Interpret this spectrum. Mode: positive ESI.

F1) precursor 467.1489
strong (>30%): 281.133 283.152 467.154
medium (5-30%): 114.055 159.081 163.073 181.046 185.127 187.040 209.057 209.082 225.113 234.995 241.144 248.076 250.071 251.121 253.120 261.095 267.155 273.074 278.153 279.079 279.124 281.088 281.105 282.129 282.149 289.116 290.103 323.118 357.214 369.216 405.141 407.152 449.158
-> Low-mass fragments fit 114.055 C5H8NO2+. Tentative formulas, best first: C17H27N2O13+, score 0.18. Retention time: 2.4 min.

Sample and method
Sample origin: Homo sapiens
Acquired on: maXis
Study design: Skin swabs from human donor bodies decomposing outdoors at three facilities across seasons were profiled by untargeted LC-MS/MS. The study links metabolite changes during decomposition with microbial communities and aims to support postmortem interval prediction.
Clinical group: deceased
Treatment: decomposition of donor body outdoors
Extract: 80% methanol
Material: skin swab
Method: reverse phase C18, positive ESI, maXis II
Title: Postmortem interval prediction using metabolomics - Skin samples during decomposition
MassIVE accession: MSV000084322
